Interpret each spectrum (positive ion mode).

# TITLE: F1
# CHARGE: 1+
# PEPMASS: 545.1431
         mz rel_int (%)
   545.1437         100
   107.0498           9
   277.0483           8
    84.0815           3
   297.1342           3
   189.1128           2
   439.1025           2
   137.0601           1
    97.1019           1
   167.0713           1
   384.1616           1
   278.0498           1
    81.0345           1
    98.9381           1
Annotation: By mass alone: 167.0713 C9H11O3+, 107.0498 C7H7O+, 97.1019 C7H13+, 84.0815 C5H10N+. Eluted at 785 s.

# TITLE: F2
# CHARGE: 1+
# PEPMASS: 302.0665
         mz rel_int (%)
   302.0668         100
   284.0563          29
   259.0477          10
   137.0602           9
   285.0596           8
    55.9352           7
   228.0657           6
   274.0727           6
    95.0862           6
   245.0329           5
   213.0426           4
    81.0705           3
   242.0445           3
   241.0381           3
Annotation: Likely formula C15H11NO6 ([M+H]+, ion C15H12NO6+). Eluted at 794 s.

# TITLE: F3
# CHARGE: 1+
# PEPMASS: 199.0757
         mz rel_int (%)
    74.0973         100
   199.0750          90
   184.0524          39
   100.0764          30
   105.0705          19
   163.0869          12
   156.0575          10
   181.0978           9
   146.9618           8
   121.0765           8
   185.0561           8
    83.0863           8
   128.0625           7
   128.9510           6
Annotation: Composition C13H11O2+; not identified further. Another ion of the same compound would help confirm this. Eluted at 784 s.

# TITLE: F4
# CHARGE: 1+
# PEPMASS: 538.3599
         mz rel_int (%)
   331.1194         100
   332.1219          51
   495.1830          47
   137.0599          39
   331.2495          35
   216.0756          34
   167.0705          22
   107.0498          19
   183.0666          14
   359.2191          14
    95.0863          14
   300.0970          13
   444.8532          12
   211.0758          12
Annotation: By mass alone: 107.0498 C7H7O+, 95.0863 C7H11+. Eluted at 786 s.

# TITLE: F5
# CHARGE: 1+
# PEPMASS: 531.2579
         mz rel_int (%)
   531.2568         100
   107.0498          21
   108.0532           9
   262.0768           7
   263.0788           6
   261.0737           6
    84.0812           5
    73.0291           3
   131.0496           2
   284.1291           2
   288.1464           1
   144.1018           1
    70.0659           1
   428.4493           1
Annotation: By mass alone: 107.0498 C7H7O+, 84.0812 C5H10N+, 73.0291 C3H5O2+, 70.0659 C4H8N+. Eluted at 786 s.

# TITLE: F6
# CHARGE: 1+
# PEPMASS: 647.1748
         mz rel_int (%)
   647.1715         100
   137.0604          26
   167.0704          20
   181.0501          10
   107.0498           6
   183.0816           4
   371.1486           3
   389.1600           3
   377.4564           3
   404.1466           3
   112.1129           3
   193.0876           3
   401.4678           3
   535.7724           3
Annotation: By mass alone: 137.0604 C8H9O2+, 112.1129 C7H14N+, 107.0498 C7H7O+. Eluted at 789 s.

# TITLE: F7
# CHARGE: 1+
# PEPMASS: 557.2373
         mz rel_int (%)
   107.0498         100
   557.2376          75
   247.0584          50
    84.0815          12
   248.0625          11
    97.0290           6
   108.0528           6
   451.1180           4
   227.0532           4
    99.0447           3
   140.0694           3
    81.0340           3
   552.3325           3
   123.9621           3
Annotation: By mass alone: 107.0498 C7H7O+, 97.0290 C5H5O2+, 84.0815 C5H10N+. Eluted at 777 s.

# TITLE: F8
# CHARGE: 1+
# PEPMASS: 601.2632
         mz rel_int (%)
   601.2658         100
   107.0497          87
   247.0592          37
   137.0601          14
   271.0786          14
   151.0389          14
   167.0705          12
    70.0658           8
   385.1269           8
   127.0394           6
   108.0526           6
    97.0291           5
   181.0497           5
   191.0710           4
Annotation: Best ion formula, uncertain: C30H42NaO11+. Estimated probability 0.53. Eluted at 777 s.
Peak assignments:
- m/z 97.0291 C5H5O2+
- m/z 107.0497 C7H7O+
- m/z 127.0394 C6H7O3+
- m/z 137.0601 C8H9O2+
- m/z 151.0389 C8H7O3+
- m/z 167.0705 C9H11O3+
- m/z 181.0497 C9H9O4+
- m/z 191.0710 C11H11O3+
- m/z 247.0592 C11H12NaO5+
- m/z 385.1269 C19H22NaO7+
- m/z 601.2658 C30H42NaO11+ (precursor)

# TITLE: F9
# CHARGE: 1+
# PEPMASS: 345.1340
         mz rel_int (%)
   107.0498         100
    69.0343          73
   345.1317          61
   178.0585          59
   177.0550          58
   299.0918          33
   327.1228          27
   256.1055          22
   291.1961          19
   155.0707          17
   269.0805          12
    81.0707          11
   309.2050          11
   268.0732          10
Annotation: By mass alone: 155.0707 C8H11O3+, 107.0498 C7H7O+, 81.0707 C6H9+, 69.0343 C4H5O+. Eluted at 785 s.

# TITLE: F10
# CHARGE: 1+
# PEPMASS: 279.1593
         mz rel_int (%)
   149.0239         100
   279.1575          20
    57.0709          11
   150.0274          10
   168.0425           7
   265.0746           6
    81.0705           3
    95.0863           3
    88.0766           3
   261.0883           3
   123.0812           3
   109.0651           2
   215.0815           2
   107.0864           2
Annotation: Likely formula C16H22O4 ([M+H]+, ion C16H23O4+). Class: Benzene and substituted derivatives. Estimated probability 0.96. Eluted at 792 s.
Candidates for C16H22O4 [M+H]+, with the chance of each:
- Dibutyl phthalate, CCCCOC(=O)c1ccccc1C(=O)OCCCC: 30%
- Diisobutyl phthalate, CC(C)COC(=O)c1ccccc1C(=O)OCC(C)C: 8%
- none of these: 62%
Peak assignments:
- m/z 57.0709 C4H9+
- m/z 149.0239 C8H5O3+
- m/z 279.1575 C16H23O4+ (precursor)

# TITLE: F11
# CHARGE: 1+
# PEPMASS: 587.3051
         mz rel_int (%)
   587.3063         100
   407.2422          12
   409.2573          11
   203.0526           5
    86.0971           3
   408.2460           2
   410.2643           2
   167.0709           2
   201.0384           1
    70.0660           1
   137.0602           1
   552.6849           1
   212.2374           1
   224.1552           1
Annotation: Mass differences fit C6H12O6 to 407.2422. By mass alone: 86.0971 C5H12N+. Eluted at 795 s.

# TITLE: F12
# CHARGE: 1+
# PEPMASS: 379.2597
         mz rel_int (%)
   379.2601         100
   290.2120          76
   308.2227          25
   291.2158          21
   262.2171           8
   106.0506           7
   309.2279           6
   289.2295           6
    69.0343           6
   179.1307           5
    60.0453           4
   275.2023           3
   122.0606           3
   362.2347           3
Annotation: Likely formula C21H34N2O4 ([M+H]+, ion C21H35N2O4+). Eluted at 791 s.

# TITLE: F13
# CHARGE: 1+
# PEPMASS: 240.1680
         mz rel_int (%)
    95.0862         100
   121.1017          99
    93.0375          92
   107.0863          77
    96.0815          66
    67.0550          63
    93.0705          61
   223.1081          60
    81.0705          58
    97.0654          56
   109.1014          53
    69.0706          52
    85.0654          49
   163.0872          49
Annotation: Composition C14H23O3+; not identified further. What was isolated is the M+1 isotope of that ion. Estimated probability 0.93. Eluted at 774 s.

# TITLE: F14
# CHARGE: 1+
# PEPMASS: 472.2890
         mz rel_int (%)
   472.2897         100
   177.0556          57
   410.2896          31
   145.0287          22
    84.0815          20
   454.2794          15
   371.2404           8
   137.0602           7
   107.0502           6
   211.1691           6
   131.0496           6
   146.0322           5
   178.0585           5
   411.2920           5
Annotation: Likely formula C22H43NO8 ([M+Na]+, ion C22H43NNaO8+). A better scan would help confirm this. Estimated probability 0.78. Eluted at 792 s.
Peak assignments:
- m/z 84.0815 C5H10N+
- m/z 107.0502 C7H7O+
- m/z 131.0496 C9H7O+
- m/z 137.0602 C8H9O2+
- m/z 145.0287 C9H5O2+
- m/z 177.0556 C10H9O3+
- m/z 410.2896 C21H41NNaO5+ (CH2O3 lost)
- m/z 454.2794 C22H41NNaO7+ (H2O lost)
- m/z 472.2897 C22H43NNaO8+ (precursor)

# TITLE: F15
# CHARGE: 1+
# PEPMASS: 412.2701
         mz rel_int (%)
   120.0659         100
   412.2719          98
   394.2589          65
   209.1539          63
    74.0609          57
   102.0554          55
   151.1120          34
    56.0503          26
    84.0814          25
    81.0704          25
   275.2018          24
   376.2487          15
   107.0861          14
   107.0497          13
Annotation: Likely formula C22H37NO6 ([M+H]+, ion C22H38NO6+). Class: Carboxylic acids and derivatives. Estimated probability 0.84. Eluted at 781 s.
Peak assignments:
- m/z 56.0503 C3H6N+
- m/z 74.0609 C3H8NO+
- m/z 81.0704 C6H9+
- m/z 84.0814 C5H10N+
- m/z 102.0554 C4H8NO2+
- m/z 107.0497 C7H7O+
- m/z 107.0861 C8H11+
- m/z 120.0659 C4H10NO3+
- m/z 151.1120 C10H15O+
- m/z 209.1539 C13H21O2+
- m/z 275.2018 C18H27O2+
- m/z 412.2719 C22H38NO6+ (precursor)

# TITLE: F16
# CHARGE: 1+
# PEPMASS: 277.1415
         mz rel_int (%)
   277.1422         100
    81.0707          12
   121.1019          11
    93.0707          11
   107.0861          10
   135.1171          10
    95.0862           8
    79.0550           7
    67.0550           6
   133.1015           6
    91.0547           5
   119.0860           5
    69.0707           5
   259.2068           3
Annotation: Likely formula C14H22O4 ([M+Na]+, ion C14H22NaO4+). Estimated probability 0.88. Eluted at 796 s.
Peak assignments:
- m/z 67.0550 C5H7+
- m/z 69.0707 C5H9+
- m/z 79.0550 C6H7+
- m/z 81.0707 C6H9+
- m/z 91.0547 C7H7+
- m/z 93.0707 C7H9+
- m/z 95.0862 C7H11+
- m/z 107.0861 C8H11+
- m/z 119.0860 C9H11+
- m/z 121.1019 C9H13+
- m/z 133.1015 C10H13+
- m/z 135.1171 C10H15+
- m/z 277.1422 C14H22NaO4+ (precursor)

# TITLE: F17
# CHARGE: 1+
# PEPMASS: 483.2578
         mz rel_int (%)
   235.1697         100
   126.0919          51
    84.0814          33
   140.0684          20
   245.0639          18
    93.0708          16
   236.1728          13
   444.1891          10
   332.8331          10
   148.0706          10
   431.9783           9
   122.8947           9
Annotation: By mass alone: 126.0919 C7H12NO+, 93.0708 C7H9+, 84.0814 C5H10N+. Eluted at 795 s.

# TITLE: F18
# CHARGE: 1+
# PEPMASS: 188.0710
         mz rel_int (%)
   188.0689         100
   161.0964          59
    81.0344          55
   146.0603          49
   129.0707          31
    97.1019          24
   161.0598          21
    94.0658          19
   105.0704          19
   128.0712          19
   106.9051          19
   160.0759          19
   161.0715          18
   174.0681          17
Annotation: Mass differences fit HCN to 161.0598, CO to 160.0759, C2H2O to 146.0603. By mass alone: 129.0707 C10H9+, 105.0704 C8H9+, 94.0658 C6H8N+, 81.0344 C5H5O+. Eluted at 782 s.

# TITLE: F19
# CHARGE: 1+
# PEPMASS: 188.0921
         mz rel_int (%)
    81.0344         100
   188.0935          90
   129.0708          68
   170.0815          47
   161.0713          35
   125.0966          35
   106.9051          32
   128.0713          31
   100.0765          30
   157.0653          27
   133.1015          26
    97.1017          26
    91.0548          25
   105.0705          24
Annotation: Composition C8H14NO4+; not identified further. Eluted at 794 s.

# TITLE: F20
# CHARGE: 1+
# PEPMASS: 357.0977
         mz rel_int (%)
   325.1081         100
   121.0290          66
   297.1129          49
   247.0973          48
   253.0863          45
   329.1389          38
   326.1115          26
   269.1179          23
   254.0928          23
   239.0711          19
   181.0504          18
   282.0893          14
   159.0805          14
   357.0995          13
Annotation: Likely formula C19H16O7 ([M+H]+, ion C19H17O7+). Eluted at 781 s.

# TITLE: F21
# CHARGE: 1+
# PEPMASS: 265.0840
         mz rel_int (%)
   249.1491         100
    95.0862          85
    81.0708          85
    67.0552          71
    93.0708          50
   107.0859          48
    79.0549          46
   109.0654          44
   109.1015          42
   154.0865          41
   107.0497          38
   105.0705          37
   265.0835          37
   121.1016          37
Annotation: By mass alone: 121.1016 C9H13+, 109.1015 C8H13+, 109.0654 C7H9O+, 107.0859 C8H11+, 107.0497 C7H7O+, 105.0705 C8H9+, 95.0862 C7H11+, 93.0708 C7H9+, 81.0708 C6H9+, 79.0549 C6H7+. Eluted at 789 s.

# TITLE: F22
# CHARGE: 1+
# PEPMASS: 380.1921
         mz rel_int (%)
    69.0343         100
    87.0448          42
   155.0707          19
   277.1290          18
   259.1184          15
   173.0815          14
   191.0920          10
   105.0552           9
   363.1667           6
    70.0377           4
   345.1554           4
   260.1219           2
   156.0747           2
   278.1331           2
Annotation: Likely CC(O)CC(=O)OC(C)CC(=O)OC(C)CC(=O)OC(C)CC(=O)O (C16H26O9, [M+NH4]+). Class: Carboxylic acids and derivatives. Estimated probability 0.78. Eluted at 782 s.
Candidates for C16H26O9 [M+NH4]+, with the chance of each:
- CC(O)CC(=O)OC(C)CC(=O)OC(C)CC(=O)OC(C)CC(=O)O: 78%
- none of these: 22%
Peak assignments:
- m/z 69.0343 C4H5O+
- m/z 87.0448 C4H7O2+
- m/z 105.0552 C4H9O3+
- m/z 155.0707 C8H11O3+
- m/z 173.0815 C8H13O4+
- m/z 191.0920 C8H15O5+
- m/z 259.1184 C12H19O6+
- m/z 277.1290 C12H21O7+
- m/z 345.1554 C16H25O8+ (H2O + NH3 lost)
- m/z 363.1667 C16H27O9+ (NH3 lost)

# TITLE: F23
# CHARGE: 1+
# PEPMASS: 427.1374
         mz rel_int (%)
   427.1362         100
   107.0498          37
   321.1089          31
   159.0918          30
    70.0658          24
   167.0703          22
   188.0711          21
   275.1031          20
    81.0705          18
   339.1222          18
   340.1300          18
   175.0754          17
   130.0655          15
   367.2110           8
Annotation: By mass alone: 130.0655 C9H8N+, 107.0498 C7H7O+, 81.0705 C6H9+, 70.0658 C4H8N+. Eluted at 795 s.

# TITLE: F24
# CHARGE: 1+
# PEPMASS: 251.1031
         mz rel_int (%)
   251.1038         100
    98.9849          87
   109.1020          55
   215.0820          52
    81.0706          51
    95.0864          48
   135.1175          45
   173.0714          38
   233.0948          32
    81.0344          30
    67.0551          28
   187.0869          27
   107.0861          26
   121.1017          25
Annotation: Composition C12H15N2O4+; not identified further. Another ion of the same compound would help confirm this. Estimated probability 0.93. Eluted at 795 s.
Peak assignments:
- m/z 67.0551 C5H7+
- m/z 81.0344 C5H5O+
- m/z 81.0706 C6H9+
- m/z 95.0864 C7H11+
- m/z 107.0861 C8H11+
- m/z 109.1020 C8H13+
- m/z 121.1017 C9H13+
- m/z 135.1175 C10H15+
- m/z 173.0714 C10H9N2O+ (C2H6O3 lost)
- m/z 187.0869 C11H11N2O+ (CH2O2 + H2O lost)
- m/z 215.0820 C12H11N2O2+ (2 H2O lost)
- m/z 251.1038 C12H15N2O4+ (precursor)

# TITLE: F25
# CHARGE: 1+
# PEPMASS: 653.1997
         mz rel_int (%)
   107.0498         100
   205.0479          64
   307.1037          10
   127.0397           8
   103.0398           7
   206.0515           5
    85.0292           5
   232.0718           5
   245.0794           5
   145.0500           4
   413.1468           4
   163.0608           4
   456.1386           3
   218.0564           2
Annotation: Likely formula C32H38O12 ([M+K]+, ion C32H38KO12+). Another ion of the same compound would help confirm this. Estimated probability 0.80. Eluted at 774 s.
Peak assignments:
- m/z 85.0292 C4H5O2+
- m/z 103.0398 C4H7O3+
- m/z 107.0498 C7H7O+
- m/z 127.0397 C6H7O3+
- m/z 145.0500 C6H9O4+
- m/z 205.0479 C6H14KO5+
- m/z 245.0794 C9H18KO5+
- m/z 307.1037 C12H19O9+
- m/z 413.1468 C19H25O10+

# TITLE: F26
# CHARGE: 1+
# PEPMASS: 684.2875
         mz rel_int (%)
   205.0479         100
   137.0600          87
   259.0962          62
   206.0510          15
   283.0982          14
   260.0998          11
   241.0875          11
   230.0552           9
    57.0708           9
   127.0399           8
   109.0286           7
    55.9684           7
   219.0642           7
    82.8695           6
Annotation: Best ion formula, uncertain: C32H46NO15+. Eluted at 775 s.

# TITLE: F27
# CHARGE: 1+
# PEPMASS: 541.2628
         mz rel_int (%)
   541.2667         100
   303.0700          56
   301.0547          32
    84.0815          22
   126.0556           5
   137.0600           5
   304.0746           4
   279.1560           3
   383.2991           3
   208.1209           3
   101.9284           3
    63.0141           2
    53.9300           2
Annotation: By mass alone: 126.0556 C6H8NO2+, 84.0815 C5H10N+. Eluted at 778 s.

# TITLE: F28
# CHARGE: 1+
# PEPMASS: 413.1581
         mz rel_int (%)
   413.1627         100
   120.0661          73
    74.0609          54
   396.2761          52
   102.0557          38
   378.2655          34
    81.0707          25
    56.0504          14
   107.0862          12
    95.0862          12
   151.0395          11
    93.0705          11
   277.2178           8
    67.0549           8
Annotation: By mass alone: 151.0395 C8H7O3+, 120.0661 C4H10NO3+, 107.0862 C8H11+, 102.0557 C4H8NO2+, 95.0862 C7H11+, 93.0705 C7H9+, 81.0707 C6H9+, 74.0609 C3H8NO+, 67.0549 C5H7+. Eluted at 795 s.

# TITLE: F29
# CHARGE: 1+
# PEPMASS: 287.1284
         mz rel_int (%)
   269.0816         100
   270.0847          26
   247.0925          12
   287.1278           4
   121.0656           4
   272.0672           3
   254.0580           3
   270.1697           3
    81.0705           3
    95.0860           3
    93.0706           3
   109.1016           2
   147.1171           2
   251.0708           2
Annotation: Composition C17H19O4+; not identified further. Another ion of the same compound would help confirm this. Much of the strong signal is not assigned to this ion. Eluted at 774 s.

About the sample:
Organism: Cyrtopodium glutiniferum
Mass spectrometer: Q Exactive Plus
Study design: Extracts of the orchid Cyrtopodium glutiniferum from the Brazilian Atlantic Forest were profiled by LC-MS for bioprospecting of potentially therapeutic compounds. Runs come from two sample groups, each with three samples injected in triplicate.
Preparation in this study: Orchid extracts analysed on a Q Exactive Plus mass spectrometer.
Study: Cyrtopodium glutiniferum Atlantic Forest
